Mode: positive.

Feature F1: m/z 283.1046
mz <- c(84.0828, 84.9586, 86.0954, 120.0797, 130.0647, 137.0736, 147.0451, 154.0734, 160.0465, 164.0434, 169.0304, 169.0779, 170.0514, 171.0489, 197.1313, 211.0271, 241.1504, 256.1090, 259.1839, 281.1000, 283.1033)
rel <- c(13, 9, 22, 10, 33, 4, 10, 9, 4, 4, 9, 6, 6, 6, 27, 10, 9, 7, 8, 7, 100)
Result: The ion is C14H16N2NaO3+. This ion alone may not settle the call. RT 93 s.

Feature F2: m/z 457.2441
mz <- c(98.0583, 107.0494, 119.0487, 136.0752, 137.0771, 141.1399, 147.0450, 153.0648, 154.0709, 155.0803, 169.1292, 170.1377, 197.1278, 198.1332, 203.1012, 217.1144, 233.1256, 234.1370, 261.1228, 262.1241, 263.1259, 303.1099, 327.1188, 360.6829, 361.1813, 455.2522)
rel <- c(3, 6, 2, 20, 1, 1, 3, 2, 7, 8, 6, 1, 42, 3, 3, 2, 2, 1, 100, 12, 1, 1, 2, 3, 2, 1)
ann <- c(NA, "C7H7O+", NA, "C8H10NO+", NA, NA, NA, NA, "C4H12NO5+", "C7H11N2O2+", NA, NA, "C10H17N2O2+", NA, NA, NA, NA, NA, "C14H17N2O3+ loss of C10H16N2O2", NA, NA, NA, NA, NA, NA, NA)
Result: [M+H]+ of C24H32N4O5; a weak lead is Mabetailiamide, CC(C)C1NC(=O)C2CCCN2C(=O)C(Cc2ccc(O)cc2)NC(=O)C2CCCN2C1=O or something close to it. Class: Carboxylic acids and derivatives. RT 93 s.
Ranked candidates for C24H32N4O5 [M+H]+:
- Mabetailiamide, CC(C)C1NC(=O)C2CCCN2C(=O)C(Cc2ccc(O)cc2)NC(=O)C2CCCN2C1=O (0.59)
- none of these (0.41)

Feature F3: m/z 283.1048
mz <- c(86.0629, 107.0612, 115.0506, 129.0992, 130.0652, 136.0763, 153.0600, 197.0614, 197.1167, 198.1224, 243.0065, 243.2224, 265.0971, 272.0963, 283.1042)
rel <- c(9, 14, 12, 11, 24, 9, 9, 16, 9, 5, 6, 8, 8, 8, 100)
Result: The ion is C14H16N2NaO3+. This ion alone may not settle the call. RT 94 s.

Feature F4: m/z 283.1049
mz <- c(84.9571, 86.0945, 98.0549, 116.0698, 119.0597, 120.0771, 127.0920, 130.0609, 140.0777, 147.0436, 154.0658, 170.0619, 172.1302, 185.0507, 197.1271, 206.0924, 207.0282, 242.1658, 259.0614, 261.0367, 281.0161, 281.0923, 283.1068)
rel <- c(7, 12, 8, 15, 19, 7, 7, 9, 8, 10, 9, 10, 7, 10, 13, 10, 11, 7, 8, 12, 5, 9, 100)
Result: The ion is C14H16N2NaO3+. This ion alone may not settle the call. RT 95 s.

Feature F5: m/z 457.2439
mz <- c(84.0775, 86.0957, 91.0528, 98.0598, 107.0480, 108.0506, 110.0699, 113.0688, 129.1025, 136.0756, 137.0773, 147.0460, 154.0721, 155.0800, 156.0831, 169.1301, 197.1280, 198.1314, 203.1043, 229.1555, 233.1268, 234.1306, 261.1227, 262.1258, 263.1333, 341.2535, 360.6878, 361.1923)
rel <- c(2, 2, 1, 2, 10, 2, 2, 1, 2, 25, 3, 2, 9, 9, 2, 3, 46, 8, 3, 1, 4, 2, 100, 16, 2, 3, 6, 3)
ann <- c(NA, NA, NA, NA, "C7H7O+", NA, NA, NA, NA, "C8H10NO+", NA, NA, NA, "C7H11N2O2+", NA, NA, "C10H17N2O2+", NA, NA, NA, NA, NA, "C14H17N2O3+ loss of C10H16N2O2", NA, NA, NA, NA, NA)
Result: [M+H]+ of C24H32N4O5; a weak lead is Mabetailiamide, CC(C)C1NC(=O)C2CCCN2C(=O)C(Cc2ccc(O)cc2)NC(=O)C2CCCN2C1=O or something close to it. Class: Carboxylic acids and derivatives. RT 95 s.
Ranked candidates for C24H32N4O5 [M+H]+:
- Mabetailiamide, CC(C)C1NC(=O)C2CCCN2C(=O)C(Cc2ccc(O)cc2)NC(=O)C2CCCN2C1=O (0.59)
- none of these (0.41)

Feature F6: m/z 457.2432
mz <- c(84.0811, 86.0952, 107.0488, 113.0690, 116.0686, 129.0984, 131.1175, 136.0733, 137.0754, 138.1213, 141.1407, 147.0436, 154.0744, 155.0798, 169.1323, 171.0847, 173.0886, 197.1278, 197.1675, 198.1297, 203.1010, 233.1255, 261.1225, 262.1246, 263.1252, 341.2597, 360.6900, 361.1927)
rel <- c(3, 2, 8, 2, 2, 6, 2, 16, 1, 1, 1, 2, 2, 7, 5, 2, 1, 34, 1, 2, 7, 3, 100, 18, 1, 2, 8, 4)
ann <- c(NA, NA, "C7H7O+", NA, NA, NA, NA, NA, NA, NA, NA, NA, NA, "C7H11N2O2+", "C9H17N2O+", NA, NA, "C10H17N2O2+", NA, NA, "C8H15N2O4+", NA, "C14H17N2O3+ loss of C10H16N2O2", NA, NA, NA, NA, "C23H25N2O2+ loss of CH8N2O3")
Result: [M+H]+ of C24H32N4O5; a weak lead is Mabetailiamide, CC(C)C1NC(=O)C2CCCN2C(=O)C(Cc2ccc(O)cc2)NC(=O)C2CCCN2C1=O or something close to it. Class: Carboxylic acids and derivatives. RT 96 s.
Ranked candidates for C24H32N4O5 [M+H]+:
- Mabetailiamide, CC(C)C1NC(=O)C2CCCN2C(=O)C(Cc2ccc(O)cc2)NC(=O)C2CCCN2C1=O (0.58)
- none of these (0.42)

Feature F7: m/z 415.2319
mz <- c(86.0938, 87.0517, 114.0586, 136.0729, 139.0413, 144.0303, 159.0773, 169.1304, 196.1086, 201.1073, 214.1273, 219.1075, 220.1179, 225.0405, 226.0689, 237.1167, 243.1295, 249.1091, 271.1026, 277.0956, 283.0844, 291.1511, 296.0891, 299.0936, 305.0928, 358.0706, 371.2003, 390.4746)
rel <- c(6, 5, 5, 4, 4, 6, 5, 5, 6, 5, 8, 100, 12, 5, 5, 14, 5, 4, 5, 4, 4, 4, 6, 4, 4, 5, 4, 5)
ann <- c(NA, NA, NA, "C6H11NNaO+", NA, NA, "C9H12NaO+", "C7H18N2NaO+", NA, NA, NA, "C7H15N4O4+ loss of C13H17Na", NA, NA, NA, NA, "C9H20N2NaO4+ loss of C11H12N2", "C12H18NaO4+ loss of C8H14N4", "C13H16N2NaO3+ loss of C7H16N2O", NA, NA, NA, NA, NA, NA, NA, NA, NA)
Result: Tentative composition C20H32N4NaO4+. This ion alone may not settle the call. RT 97 s.

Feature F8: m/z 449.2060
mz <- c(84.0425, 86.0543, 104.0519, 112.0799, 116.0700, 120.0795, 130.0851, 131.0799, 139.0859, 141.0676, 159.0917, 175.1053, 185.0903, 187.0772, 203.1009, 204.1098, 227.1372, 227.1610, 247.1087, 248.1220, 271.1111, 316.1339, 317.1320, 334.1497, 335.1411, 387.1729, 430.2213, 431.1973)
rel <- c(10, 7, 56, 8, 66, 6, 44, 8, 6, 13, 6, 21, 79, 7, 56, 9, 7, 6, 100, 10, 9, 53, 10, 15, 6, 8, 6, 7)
ann <- c(NA, NA, "C4H10NS+", NA, "C5H10NO2+", NA, "C6H12NO2+", "C5H11N2O2+", "C7H11N2O+", NA, "C10H11N2+", NA, "C8H13N2O3+", "C9H15O2S+", "C8H15N2O4+", NA, "C11H19N2O3+", NA, "C10H19N2O3S+", NA, "C12H19N2O3S+ loss of C6H14N2O4", NA, NA, NA, "C17H23N2O3S+ loss of CH10N2O4", NA, NA, "C18H31N4O6S+ loss of H2O")
Result: Likely CSCCC(NC(=O)C(NC(=O)C(N)C(C)O)C(C)O)C(=O)N1CCCC1C(=O)O or a close isomer (C18H32N4O7S, [M+H]+). Class: Carboxylic acids and derivatives. RT 100 s.
Ranked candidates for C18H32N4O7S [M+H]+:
- CSCCC(NC(=O)C(NC(=O)C(N)C(C)O)C(C)O)C(=O)N1CCCC1C(=O)O (0.76)
- none of these (0.24)

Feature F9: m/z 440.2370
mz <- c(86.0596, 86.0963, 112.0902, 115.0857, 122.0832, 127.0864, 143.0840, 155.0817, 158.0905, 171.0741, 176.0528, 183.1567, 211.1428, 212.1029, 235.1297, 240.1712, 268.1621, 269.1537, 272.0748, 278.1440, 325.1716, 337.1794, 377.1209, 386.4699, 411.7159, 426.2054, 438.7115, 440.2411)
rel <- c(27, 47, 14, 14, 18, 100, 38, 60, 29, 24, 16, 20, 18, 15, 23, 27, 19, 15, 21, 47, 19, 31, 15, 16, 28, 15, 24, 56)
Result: Fragments with one fitting formula: 115.0857 C5H11N2O+, 86.0963 C5H12N+, 86.0596 C4H8NO+. No confident formula. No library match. RT 100 s.

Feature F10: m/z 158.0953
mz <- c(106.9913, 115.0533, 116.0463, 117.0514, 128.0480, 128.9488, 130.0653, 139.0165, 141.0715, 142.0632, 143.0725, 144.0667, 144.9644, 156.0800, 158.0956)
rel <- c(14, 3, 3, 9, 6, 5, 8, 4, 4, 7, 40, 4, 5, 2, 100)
ann <- c(NA, "C9H7+ loss of C2H5N", NA, NA, "C9H6N+ loss of C2H6", NA, "C9H8N+ loss of C2H4", NA, NA, NA, "C10H9N+•", NA, NA, NA, "C11H12N+ precursor")
Result: Tentative composition C11H12N+. This scan alone may not settle the call. RT 103 s.
Ranked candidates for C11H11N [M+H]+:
- 2,6-Dimethylquinoline, Cc1ccc2nc(C)ccc2c1 (0.10)
- none of these (0.90)

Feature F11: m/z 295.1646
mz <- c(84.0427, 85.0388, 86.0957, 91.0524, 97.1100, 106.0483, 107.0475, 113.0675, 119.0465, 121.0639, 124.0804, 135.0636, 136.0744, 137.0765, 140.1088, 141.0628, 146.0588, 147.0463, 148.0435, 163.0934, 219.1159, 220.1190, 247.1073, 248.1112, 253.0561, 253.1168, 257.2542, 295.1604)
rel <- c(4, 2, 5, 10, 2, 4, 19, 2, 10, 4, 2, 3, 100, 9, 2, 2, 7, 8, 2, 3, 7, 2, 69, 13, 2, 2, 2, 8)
ann <- c(NA, NA, "C5H12N+", NA, NA, NA, NA, NA, NA, NA, NA, NA, "C8H10NO+ loss of C7H13NO3", NA, NA, NA, "C9H8NO+ loss of C6H15NO3", NA, NA, NA, NA, NA, "C13H15N2O3+ loss of C2H8O", NA, NA, NA, NA, NA)
Result: [M+H]+ of C15H22N2O4; a weak lead is H-Tyr-Ile-OH, CCC(C)C(NC(=O)C(N)Cc1ccc(O)cc1)C(=O)O or something close to it. Class: Carboxylic acids and derivatives. This scan alone may not settle the call. RT 104 s.
Ranked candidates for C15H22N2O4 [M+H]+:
- H-Tyr-Leu-OH, CC(C)CC(NC(=O)C(N)Cc1ccc(O)cc1)C(=O)O (0.08)
- H-Tyr-Ile-OH, CCC(C)C(NC(=O)C(N)Cc1ccc(O)cc1)C(=O)O (0.07)
- none of these (0.85)

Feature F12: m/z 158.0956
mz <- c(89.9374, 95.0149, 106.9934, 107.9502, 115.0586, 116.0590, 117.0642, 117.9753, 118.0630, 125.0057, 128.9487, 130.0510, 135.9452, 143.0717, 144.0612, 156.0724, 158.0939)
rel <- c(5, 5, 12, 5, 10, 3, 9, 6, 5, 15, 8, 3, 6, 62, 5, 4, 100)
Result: Formula candidates: C11H12N+ 0.16. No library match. RT 104 s.

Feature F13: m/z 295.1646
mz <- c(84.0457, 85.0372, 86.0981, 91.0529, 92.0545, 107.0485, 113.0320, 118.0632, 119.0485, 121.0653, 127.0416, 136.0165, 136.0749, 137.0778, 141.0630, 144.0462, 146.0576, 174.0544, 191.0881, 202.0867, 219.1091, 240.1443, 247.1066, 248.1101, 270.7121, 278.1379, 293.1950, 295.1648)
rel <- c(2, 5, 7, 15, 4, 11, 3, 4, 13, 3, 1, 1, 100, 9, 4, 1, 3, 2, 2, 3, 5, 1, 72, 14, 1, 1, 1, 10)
ann <- c(NA, NA, NA, "C7H7+", NA, "C7H7O+ loss of C8H16N2O3", NA, NA, "C8H7O+ loss of C7H16N2O3", NA, NA, NA, "C8H10NO+ loss of C7H13NO3", NA, NA, NA, NA, NA, NA, NA, NA, NA, "C13H15N2O3+ loss of C2H8O", NA, NA, NA, NA, "C15H23N2O4+ precursor")
Result: Likely H-Tyr-Leu-OH, CC(C)CC(NC(=O)C(N)Cc1ccc(O)cc1)C(=O)O or a close isomer (C15H22N2O4, [M+H]+). Class: Carboxylic acids and derivatives. RT 105 s.

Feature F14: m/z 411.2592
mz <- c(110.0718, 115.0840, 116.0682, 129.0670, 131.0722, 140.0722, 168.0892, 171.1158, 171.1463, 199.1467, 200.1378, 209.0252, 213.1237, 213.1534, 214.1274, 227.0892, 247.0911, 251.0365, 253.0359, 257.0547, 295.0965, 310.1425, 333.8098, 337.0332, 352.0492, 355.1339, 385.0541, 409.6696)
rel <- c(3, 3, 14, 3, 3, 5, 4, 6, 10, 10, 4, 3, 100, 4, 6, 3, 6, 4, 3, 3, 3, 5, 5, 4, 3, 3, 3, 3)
ann <- c(NA, NA, NA, NA, NA, NA, NA, "C13H15+", NA, "C15H19+", NA, NA, "C10H17N2O3+ loss of C10H18N2O2", NA, NA, NA, NA, NA, NA, NA, NA, NA, NA, NA, NA, NA, NA, NA)
Result: Tentative composition C20H35N4O5+. RT 106 s.
Ranked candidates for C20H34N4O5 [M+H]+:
- CC(C)C(N)C(=O)NC(C(=O)N1CCCC1C(=O)N1CCCC1C(=O)O)C(C)C (0.38)
- none of these (0.62)

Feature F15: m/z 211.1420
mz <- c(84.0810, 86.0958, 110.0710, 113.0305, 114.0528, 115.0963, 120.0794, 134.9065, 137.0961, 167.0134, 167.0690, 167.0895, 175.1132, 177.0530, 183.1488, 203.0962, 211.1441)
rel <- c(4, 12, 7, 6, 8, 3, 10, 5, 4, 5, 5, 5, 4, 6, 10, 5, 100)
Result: Fragments with one fitting formula: 86.0958 C5H12N+, 84.0810 C5H10N+. No confident formula. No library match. RT 107 s.

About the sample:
Organism listed for the study: Homo sapiens
Mass spectrometer: maXis
Study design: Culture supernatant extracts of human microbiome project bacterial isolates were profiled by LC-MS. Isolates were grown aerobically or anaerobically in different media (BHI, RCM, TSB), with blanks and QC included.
Strain: Bacteroides dorei 5 1 36/D4
Extract: SPE, 100% methanol elution
Method: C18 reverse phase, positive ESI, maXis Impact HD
Setting: anaerobic
Material: culture supernatant
Medium: brain heart infusion broth
Project: HMP cultures full set
Tags: bacteria, cultures, gut
